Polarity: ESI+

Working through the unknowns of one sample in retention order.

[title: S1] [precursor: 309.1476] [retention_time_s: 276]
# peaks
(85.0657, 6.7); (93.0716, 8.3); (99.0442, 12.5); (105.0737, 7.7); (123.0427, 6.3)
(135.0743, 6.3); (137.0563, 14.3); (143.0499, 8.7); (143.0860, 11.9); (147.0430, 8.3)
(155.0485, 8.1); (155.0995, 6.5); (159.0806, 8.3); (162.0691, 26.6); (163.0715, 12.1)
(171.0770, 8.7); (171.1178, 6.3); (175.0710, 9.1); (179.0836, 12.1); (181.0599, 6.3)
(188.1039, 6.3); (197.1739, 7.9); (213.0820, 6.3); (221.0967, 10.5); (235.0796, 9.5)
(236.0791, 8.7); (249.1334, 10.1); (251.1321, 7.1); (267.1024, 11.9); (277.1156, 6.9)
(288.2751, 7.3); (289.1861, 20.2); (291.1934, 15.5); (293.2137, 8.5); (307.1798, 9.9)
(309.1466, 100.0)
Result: Ion formula C20H21O3+; adduct and structure open. This scan alone may not settle the call.

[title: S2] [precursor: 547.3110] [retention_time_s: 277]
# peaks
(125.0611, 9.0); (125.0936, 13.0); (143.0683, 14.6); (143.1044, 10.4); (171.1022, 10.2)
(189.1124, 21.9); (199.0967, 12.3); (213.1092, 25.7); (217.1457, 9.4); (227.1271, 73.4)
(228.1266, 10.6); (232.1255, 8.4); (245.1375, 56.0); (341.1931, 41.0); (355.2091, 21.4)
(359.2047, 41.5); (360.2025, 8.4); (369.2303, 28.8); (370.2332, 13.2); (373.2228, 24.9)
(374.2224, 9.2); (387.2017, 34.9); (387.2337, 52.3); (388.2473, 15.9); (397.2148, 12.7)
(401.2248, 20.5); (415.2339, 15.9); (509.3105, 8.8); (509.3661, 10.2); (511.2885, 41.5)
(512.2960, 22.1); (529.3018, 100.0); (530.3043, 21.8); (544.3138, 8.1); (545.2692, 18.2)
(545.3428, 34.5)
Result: Ion formula probably C27H47O11+.
Assigned peaks: 529.3018: C27H45O10+ loss of H2O; 512.2960: C27H44O9+•; 511.2885: C27H43O9+ loss of 2 H2O; 387.2017: C19H31O8+; 373.2228: C19H33O7+; 359.2047: C18H31O7+; 355.2091: C19H31O6+; 245.1375: C12H21O5+; 227.1271: C12H19O4+; 199.0967: C10H15O4+; 189.1124: C9H17O4+

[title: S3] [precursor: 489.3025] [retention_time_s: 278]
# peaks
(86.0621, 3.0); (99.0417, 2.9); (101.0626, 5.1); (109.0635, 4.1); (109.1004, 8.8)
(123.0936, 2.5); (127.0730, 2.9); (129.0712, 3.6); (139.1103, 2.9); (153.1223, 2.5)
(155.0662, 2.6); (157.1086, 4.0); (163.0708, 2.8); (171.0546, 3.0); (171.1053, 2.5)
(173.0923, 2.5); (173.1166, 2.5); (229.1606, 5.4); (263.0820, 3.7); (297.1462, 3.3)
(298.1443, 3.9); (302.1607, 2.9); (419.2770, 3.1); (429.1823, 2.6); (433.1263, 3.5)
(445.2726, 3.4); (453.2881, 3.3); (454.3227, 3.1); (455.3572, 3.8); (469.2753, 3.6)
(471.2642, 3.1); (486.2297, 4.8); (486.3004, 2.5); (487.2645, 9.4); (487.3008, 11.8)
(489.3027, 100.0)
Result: Ion formula probably C23H46NaO9+. This ion alone may not settle the call.

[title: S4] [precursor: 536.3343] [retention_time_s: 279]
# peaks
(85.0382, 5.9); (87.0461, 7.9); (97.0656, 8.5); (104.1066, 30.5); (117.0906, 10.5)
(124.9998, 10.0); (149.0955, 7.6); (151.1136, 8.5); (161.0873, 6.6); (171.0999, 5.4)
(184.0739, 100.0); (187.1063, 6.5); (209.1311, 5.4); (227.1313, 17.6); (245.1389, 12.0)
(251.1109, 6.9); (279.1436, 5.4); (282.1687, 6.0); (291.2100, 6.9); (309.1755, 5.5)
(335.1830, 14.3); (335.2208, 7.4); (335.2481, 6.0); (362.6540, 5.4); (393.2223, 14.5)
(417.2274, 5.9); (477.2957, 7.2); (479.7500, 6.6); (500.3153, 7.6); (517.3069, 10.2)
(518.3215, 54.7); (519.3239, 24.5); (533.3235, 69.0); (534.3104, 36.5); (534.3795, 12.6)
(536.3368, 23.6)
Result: Likely formula C26H50NO8P ([M+H]+, ion C26H51NO8P+).

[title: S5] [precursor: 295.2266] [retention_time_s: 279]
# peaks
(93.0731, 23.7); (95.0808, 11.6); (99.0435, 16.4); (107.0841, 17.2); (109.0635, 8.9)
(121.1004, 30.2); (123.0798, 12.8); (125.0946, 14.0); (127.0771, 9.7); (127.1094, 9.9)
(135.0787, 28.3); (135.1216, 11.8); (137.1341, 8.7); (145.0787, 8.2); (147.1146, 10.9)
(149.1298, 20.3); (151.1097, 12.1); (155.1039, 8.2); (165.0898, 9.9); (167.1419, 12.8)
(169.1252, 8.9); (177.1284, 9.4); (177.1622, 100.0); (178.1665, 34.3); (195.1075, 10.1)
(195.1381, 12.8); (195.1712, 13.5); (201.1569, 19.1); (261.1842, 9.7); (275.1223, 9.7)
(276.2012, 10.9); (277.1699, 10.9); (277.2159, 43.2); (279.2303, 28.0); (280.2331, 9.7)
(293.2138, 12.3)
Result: Ion formula C18H31O3+; adduct and structure open.

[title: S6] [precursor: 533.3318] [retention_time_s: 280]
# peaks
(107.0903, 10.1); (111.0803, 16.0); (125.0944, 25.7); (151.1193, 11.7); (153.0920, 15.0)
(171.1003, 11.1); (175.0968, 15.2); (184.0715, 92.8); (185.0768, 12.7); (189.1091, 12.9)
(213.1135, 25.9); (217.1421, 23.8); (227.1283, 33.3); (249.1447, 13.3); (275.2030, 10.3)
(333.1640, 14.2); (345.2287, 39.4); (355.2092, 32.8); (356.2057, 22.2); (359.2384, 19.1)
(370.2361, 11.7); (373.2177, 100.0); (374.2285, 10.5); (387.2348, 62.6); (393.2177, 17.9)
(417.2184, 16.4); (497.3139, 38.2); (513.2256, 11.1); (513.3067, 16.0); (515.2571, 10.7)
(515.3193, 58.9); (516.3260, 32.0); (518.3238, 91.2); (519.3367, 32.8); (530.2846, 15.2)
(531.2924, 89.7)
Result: Neutral losses: H2O to 515.3193. Low-mass fragments fit 111.0803 C7H11O+. No formula scored well. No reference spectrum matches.

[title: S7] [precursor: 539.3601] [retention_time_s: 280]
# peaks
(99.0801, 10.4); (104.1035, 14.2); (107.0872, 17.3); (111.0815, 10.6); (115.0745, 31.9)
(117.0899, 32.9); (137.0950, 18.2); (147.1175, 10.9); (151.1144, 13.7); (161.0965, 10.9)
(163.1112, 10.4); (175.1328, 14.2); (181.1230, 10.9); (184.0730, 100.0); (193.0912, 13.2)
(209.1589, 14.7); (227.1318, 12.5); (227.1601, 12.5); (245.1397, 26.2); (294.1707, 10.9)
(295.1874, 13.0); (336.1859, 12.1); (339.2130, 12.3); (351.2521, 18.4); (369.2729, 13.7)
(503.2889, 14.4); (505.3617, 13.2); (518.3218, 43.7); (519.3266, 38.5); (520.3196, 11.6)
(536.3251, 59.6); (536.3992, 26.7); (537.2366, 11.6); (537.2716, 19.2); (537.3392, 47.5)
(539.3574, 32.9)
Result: Low-mass fragments fit 163.1112 C11H15O+, 99.0801 C6H11O+. No formula scored well. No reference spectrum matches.

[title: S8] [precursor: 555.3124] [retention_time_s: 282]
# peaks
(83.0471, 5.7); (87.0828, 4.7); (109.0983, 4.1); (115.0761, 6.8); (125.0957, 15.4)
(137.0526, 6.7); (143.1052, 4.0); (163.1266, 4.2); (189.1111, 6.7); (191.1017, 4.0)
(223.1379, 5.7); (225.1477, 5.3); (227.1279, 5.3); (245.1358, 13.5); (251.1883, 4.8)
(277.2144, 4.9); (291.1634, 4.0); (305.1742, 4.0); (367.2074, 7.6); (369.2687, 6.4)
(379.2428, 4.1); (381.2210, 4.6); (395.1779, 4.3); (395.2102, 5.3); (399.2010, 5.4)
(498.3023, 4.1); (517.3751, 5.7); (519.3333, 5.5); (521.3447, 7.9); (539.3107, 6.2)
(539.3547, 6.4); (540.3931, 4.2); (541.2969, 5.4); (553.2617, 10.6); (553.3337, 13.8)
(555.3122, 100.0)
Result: Ion formula probably C27H48NaO10+. This ion alone may not settle the call.

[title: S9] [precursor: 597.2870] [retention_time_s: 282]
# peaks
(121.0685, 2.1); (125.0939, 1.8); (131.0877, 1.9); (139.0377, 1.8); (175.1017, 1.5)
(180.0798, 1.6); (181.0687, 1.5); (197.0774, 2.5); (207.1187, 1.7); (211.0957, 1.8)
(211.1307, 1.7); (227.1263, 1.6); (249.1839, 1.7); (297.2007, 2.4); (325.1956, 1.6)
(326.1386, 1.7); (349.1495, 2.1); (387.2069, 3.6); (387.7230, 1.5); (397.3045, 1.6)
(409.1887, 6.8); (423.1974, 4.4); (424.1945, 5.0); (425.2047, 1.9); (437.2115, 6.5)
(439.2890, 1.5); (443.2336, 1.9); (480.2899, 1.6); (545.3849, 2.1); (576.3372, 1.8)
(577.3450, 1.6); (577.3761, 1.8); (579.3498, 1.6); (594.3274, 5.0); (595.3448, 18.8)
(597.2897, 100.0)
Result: Ion formula probably C28H46NaO12+. This scan alone may not settle the call.

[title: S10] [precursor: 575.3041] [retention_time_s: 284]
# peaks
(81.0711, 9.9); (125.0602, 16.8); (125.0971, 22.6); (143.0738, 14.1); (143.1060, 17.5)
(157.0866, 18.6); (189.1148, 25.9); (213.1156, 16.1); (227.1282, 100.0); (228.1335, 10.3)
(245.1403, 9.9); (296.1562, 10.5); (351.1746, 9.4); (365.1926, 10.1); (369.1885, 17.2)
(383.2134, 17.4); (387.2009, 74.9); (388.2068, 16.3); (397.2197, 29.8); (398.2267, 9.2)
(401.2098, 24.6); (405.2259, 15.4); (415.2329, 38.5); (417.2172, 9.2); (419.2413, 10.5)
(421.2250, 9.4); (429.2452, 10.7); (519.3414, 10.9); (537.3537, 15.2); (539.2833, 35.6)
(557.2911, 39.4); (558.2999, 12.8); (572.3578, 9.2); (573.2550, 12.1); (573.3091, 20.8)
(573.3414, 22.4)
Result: Ion formula probably C28H47O12+. This scan alone may not settle the call.
Assigned peaks: 558.2999: C28H46O11+•; 539.2833: C28H43O10+ loss of 2 H2O; 429.2452: C22H37O8+; 415.2329: C21H35O8+; 397.2197: C21H33O7+; 387.2009: C19H31O8+; 369.1885: C19H29O7+; 296.1562: C23H20+•; 227.1282: C12H19O4+; 143.1060: C8H15O2+; 125.0602: C7H9O2+

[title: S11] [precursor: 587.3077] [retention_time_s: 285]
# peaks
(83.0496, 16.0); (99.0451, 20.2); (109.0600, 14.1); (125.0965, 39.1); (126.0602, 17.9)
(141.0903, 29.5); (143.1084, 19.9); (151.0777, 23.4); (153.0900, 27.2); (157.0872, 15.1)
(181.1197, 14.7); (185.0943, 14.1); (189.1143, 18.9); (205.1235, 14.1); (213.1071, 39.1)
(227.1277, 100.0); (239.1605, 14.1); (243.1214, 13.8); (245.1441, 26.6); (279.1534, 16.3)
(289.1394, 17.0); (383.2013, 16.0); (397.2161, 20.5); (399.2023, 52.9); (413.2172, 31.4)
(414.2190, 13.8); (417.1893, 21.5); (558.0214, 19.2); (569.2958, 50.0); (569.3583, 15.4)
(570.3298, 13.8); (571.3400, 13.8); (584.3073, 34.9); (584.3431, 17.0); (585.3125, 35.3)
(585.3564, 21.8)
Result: Neutral losses: H2O to 569.2958. Low-mass fragments fit 83.0496 C5H7O+. No formula scored well. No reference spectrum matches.

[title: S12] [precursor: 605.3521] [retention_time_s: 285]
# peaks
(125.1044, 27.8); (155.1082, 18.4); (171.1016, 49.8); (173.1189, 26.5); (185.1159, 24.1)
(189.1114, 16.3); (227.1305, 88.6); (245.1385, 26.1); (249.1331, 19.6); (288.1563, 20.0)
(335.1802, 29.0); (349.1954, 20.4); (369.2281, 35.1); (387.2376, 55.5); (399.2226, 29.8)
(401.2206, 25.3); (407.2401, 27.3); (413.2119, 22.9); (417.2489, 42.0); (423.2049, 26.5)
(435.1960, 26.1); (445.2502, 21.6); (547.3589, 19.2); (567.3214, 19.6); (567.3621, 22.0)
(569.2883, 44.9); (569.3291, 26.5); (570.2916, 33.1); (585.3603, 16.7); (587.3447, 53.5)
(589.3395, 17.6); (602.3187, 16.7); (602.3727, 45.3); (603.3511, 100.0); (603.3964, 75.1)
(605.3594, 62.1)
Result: Neutral losses: 2 H2O to 569.3291. Low-mass fragments fit 171.1016 C9H15O3+. No formula scored well. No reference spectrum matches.

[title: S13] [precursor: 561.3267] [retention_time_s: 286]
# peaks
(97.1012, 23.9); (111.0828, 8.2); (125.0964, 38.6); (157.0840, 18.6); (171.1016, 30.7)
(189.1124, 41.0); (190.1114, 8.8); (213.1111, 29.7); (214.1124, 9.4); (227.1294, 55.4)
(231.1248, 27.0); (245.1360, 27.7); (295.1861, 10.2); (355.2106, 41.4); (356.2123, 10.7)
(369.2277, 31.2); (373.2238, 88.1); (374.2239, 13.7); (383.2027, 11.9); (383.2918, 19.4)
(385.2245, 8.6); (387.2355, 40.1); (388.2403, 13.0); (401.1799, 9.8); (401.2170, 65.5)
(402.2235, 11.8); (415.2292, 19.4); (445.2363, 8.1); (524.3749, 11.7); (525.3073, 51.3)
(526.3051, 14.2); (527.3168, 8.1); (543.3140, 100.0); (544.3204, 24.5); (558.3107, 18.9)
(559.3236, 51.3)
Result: Ion formula probably C28H49O11+.
Assigned peaks: 544.3204: C28H48O10+•; 543.3140: C28H47O10+ loss of H2O; 402.2235: C20H34O8+•; 401.2170: C20H33O8+; 401.1799: C19H29O9+; 387.2355: C20H35O7+; 383.2918: C26H39O2+; 369.2277: C20H33O6+; 355.2106: C19H31O6+; 213.1111: C11H17O4+; 189.1124: C9H17O4+; 171.1016: C9H15O3+; 125.0964: C8H13O+; 97.1012: C7H13+

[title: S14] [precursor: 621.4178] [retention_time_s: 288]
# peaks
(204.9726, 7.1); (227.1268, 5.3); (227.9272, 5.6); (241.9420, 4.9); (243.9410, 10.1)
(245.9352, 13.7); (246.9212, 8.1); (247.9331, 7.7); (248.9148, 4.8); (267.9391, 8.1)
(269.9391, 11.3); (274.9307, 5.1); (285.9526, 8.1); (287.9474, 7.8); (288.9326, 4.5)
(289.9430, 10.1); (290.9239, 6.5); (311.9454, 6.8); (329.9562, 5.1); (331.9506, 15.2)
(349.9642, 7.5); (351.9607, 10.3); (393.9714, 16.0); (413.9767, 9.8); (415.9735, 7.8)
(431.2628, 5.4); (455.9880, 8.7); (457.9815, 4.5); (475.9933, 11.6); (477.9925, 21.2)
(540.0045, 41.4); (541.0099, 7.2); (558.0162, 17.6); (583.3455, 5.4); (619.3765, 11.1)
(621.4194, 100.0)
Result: Ion formula C30H62NaO11+; adduct and structure open. This ion alone may not settle the call. Much of the strong signal is not assigned to this ion.

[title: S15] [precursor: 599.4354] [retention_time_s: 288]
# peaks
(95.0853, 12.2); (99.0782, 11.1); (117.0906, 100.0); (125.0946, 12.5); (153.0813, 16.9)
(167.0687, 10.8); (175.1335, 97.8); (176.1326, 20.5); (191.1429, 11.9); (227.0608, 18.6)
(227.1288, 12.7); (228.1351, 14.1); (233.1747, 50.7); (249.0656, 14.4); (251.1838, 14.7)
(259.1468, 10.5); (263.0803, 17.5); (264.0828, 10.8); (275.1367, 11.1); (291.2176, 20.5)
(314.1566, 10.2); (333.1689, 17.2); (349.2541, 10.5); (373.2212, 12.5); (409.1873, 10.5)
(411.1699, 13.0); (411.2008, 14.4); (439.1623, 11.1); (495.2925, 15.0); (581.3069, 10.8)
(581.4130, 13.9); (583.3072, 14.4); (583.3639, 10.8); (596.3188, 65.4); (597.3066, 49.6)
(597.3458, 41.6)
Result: Tentatively PPG (10), CC(O)COC(C)COC(C)COC(C)COC(C)COC(C)COC(C)COC(C)COC(C)COC(C)CO (C30H62O11, [M+H]+).

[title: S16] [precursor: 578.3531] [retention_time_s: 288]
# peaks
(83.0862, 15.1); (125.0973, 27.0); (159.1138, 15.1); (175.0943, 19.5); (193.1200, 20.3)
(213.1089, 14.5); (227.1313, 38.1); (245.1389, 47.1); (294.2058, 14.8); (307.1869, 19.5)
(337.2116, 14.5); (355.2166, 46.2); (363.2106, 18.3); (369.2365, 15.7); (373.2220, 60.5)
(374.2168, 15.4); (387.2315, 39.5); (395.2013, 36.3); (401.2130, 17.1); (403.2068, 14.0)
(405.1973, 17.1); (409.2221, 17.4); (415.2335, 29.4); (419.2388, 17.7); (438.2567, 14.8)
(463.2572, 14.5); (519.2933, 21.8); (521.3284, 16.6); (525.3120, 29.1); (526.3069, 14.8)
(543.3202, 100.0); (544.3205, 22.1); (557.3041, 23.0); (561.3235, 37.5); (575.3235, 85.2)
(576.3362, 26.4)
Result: Ion formula C28H52NO11+; adduct and structure open. This scan alone may not settle the call.
